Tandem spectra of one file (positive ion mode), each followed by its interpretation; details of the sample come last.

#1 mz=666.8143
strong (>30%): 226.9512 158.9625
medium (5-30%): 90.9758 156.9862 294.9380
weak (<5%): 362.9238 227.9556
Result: Likely inorganic or metal-containing ion. (p = 0.80). Eluted at 11.7 min.

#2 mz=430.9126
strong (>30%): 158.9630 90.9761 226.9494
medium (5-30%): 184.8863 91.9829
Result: Likely inorganic or metal-containing ion. (p = 0.80). Eluted at 12.1 min.

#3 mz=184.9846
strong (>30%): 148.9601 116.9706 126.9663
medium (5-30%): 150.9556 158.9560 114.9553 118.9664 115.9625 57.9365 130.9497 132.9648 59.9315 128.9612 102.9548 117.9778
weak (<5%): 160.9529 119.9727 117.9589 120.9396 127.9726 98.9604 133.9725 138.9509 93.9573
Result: Likely inorganic or metal-containing ion. (p = 0.80). Eluted at 12.2 min.

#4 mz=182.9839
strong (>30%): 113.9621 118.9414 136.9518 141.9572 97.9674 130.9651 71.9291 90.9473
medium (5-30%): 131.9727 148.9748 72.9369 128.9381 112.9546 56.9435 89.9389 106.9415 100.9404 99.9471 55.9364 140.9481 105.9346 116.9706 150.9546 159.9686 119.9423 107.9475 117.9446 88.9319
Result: Likely inorganic or metal-containing ion. (p = 0.80). Eluted at 12.4 min.

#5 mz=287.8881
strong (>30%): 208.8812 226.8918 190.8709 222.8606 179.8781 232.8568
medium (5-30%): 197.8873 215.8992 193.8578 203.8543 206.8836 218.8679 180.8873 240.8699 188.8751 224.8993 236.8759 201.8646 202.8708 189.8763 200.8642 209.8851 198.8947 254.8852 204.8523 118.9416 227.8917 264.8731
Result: Likely inorganic or metal-containing ion. (p = 0.80). Eluted at 12.4 min.

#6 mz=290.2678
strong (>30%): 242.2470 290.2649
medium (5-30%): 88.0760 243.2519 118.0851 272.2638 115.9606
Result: Likely formula C16H35NO3 ([M+H]+, ion C16H36NO3+). (p = 0.81). Eluted at 5.4 min.
Annotated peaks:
- 88.0760: C4H10NO+
- 118.0851: C5H12NO2+
- 242.2470: C15H32NO+
- 290.2649: precursor
Possible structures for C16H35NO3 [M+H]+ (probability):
- N,N-bis(2-hydroxyethyl)dodecan-1-amine oxide, CCCCCCCCCCCC[N+]([O-])(CCO)CCO 46%
- none of these 54%

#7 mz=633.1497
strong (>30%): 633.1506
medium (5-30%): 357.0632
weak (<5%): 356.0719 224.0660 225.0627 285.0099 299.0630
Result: Likely siloxane background ion. A better scan would help confirm this. (p = 0.93). Eluted at 9.0 min.

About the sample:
MS platform: impact
Run details: run type: blank
Project: SEED Grants - IBD Fecal
Keywords: GNPS, IBD, Fecal, Metabolomics
